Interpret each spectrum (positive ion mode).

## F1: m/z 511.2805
95.0856 7 C7H11+
119.0829 6
148.9970 34 C2H7NaO4P+
161.1329 11 C12H17+
251.0689 7
266.1532 8
281.0801 16
281.2093 6
282.0817 7
363.2904 11 C23H39O3+ (loss of C2H6NaO4P)
433.3123 9
451.3265 8
509.1955 17
511.2819 100 C25H45NaO7P+ (precursor)
Interpretation: Tentatively CCCCCC=CCC=CCC=CCCCCCCC(=O)OCC(O)COP(=O)(O)OCC or a related isomer (C25H45O7P, [M+Na]+). This ion alone may not settle the call. Retention 507 s.

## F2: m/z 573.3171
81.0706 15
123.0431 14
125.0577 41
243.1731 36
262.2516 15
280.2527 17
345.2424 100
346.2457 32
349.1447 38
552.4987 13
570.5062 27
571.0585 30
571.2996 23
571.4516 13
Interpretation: By mass alone: 81.0706 C6H9+. Retention 726 s.

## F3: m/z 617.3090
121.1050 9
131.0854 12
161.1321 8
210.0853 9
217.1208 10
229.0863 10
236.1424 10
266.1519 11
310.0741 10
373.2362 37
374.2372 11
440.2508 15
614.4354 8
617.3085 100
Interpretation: By mass alone: 161.1321 C12H17+, 131.0854 C10H11+. Retention 578 s.

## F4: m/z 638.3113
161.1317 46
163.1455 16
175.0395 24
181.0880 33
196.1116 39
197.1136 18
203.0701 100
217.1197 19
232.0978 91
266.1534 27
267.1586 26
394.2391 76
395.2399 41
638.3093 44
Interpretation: By mass alone: 161.1317 C12H17+. Retention 572 s.

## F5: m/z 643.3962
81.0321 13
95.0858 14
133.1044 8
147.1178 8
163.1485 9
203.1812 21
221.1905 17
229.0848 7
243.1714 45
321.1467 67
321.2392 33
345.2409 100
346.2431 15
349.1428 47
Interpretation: By mass alone: 163.1485 C12H19+, 95.0858 C7H11+. Retention 491 s.

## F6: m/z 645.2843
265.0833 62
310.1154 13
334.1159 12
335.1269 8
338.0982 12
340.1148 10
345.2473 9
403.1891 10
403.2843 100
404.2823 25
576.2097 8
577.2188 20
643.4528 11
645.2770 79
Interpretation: Precursor loses C5H8 to 577.2188. Retention 600 s.

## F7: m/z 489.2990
95.0865 4
127.0147 5 C2H8O4P+
183.0412 6 C5H12O5P+
189.0545 3
201.0538 10 C12H9O3+
229.0847 3
243.1008 3
259.0983 5
265.0835 7 C10H18O6P+
271.2422 4
363.2900 100 C23H39O3+ (loss of C2H7O4P)
364.2918 27
487.1848 3
487.3634 4
Interpretation: [M+H]+ of C25H45O7P; probably CCCCCC=CCC=CCC=CCCCCCCC(=O)OCC(O)COP(=O)(O)OCC or a near isomer. Class: Glycerophospholipids. Retention 508 s.
Possible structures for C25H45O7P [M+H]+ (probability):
CCCCCC=CCC=CCC=CCCCCCCC(=O)OCC(O)COP(=O)(O)OCC 72%
other 28%

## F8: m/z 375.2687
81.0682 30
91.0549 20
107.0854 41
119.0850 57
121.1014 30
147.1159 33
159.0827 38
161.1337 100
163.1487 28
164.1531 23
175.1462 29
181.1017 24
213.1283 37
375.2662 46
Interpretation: By mass alone: 163.1487 C12H19+, 147.1159 C11H15+, 121.1014 C9H13+, 119.0850 C9H11+, 107.0854 C8H11+, 91.0549 C7H7+. Retention 585 s.

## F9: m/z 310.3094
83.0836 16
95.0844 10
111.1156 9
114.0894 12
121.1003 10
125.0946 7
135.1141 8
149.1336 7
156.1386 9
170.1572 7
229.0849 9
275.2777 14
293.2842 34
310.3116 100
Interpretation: Probably FA 20:1 amide, C20H39NO, as [M+H]+. Retention 618 s.

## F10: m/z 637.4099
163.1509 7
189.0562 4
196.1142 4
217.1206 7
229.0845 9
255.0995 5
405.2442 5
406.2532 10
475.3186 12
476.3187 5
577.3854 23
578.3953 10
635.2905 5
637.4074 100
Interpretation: No confident match or formula. Retention 584 s.

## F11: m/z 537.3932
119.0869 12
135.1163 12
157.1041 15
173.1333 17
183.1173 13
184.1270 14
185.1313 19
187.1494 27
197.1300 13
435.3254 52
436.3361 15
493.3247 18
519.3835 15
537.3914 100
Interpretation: Best ion formula, uncertain: C35H53O4+. Retention 522 s.

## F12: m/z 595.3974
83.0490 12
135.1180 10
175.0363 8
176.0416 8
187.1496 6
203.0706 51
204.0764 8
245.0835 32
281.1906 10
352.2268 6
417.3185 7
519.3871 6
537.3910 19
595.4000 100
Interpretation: By mass alone: 83.0490 C5H7O+. Retention 558 s.

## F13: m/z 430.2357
121.0286 9 C7H5O2+
145.1051 3
176.0413 4
211.0943 3
255.0629 9
256.0675 5
268.0943 62 C14H15NNaO3+ (loss of C12H18)
269.0977 16
271.1082 4 C18H16NaO+ (loss of C8H17NO2)
273.0733 8
327.1586 3
327.2255 4
329.1418 5
430.2344 100 C26H33NNaO3+ (precursor)
Interpretation: Best ion formula, uncertain: C26H33NNaO3+. This ion alone may not settle the call. Retention 544 s.

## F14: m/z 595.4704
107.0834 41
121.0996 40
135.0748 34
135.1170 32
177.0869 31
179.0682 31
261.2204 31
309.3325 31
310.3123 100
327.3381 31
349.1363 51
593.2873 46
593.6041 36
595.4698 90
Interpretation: By mass alone: 135.1170 C10H15+. Retention 759 s.

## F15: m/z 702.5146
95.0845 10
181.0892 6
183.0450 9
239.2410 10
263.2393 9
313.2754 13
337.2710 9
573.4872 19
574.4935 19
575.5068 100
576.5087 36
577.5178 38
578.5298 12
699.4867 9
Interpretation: Ion formula C39H74O8P+; adduct and structure open. The selected precursor is its M+1 isotope peak. Retention 692 s.

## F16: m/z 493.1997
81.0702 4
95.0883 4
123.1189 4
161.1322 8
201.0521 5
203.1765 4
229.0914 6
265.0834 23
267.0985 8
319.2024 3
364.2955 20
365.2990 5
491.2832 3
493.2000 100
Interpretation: By mass alone: 161.1322 C12H17+, 81.0702 C6H9+. Retention 509 s.

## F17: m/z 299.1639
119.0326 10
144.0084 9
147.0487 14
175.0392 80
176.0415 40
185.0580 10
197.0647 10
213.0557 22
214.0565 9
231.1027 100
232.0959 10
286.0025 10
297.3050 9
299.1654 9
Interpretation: Ion formula C19H23O3+; adduct and structure open. Retention 722 s.

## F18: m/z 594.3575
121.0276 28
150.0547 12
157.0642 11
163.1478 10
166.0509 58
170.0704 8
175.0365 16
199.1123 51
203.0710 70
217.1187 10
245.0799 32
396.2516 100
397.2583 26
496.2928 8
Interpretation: By mass alone: 170.0704 C10H8N3+, 163.1478 C12H19+. Retention 608 s.

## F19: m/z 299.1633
95.0839 6
147.0432 17 C9H7O2+ (loss of C10H16O)
163.0402 6
163.0756 6 C10H11O2+ (loss of C9H12O)
164.0442 4
175.0387 100 C10H7O3+ (loss of C9H16)
176.0431 8
189.0556 4
194.0471 3
213.0568 5
231.1026 58
232.1030 7
266.0731 3
299.1595 8
Interpretation: Best ion formula, uncertain: C19H23O3+. Possibly formed in the source. Retention 532 s.

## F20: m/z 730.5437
81.0693 29 C6H9+
244.2313 30
310.3102 33 C20H40NO+
518.4868 19
536.5042 63 C34H66NO3+ (loss of C6H10O7)
537.5093 51
554.5139 83 C34H68NO4+ (loss of C6H8O6)
555.5089 40
601.5181 100 C39H69O4+ (loss of CH7NO6)
602.5233 55 C39H70O4+•
603.5311 59 C39H71O4+ (loss of CH5NO6)
727.5075 25
728.4934 29
729.0025 33
Interpretation: Best ion formula, uncertain: C40H76NO10+. This scan alone may not settle the call. Retention 671 s.
Possible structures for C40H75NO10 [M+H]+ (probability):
CCCCCCC=CCCCCCCCCCC(O)C(COC1OC(C(=O)O)C(O)C(O)C1O)NC(=O)C(O)CCCCCCCCCCCC 27%
CCCCCC=CCCCCCCCCCC(O)C(COC1OC(C(=O)O)C(O)C(O)C1O)NC(=O)C(O)CCCCCCCCCCCCC 3%
other 70%

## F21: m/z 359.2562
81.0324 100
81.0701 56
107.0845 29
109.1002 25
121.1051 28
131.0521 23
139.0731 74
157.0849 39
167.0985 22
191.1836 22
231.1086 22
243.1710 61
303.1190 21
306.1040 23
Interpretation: By mass alone: 109.1002 C8H13+, 81.0701 C6H9+. Retention 506 s.

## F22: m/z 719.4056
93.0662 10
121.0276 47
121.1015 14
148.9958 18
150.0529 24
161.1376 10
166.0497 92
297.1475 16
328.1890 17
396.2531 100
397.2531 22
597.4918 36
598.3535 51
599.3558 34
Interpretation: By mass alone: 121.1015 C9H13+. Retention 607 s.

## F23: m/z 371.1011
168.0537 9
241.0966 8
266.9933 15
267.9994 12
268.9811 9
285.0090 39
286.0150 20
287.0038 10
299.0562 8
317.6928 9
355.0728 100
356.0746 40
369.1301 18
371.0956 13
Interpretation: Likely siloxane background ion. Retention 660 s.

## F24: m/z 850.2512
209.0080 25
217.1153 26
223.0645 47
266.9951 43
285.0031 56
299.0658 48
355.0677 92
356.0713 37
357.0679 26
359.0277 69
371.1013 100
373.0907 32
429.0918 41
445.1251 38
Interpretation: Likely siloxane background ion. This scan alone may not settle the call. Retention 784 s.

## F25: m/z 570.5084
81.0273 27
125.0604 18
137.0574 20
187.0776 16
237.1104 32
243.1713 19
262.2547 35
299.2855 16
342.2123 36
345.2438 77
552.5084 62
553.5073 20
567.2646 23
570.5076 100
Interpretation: Ion formula C34H68NO5+; adduct and structure open. This scan alone may not settle the call. Some main peaks are unassigned, so the spectrum may be mixed. Retention 719 s.

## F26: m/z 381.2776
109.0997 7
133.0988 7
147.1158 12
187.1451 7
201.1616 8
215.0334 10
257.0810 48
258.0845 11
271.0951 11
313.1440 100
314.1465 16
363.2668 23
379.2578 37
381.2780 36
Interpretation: Best ion formula, uncertain: C26H37O2+. This scan alone may not settle the call. Some main peaks are unassigned, so the spectrum may be mixed. Retention 513 s.

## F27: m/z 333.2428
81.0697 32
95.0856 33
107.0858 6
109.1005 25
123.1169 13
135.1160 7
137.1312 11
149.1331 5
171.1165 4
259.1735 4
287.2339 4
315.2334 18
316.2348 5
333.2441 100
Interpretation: Formula candidates: C21H33O3+ (55% of fragment height). If C21H33O3+: fragments: 171.1165 C13H15+, 149.1331 C11H17+, 135.1160 C10H15+, 123.1169 C9H15+, 109.1005 C8H13+, 107.0858 C8H11+, 95.0856 C7H11+, 81.0697 C6H9+. Retention 539 s.

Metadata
Sample origin: Citrus sinensis
Instrument: maXis 4G
Preparation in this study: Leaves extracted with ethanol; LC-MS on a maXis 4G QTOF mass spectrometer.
This injection: extract: ethanol; material: leaf; method: maXis 4G LC-MS
Study: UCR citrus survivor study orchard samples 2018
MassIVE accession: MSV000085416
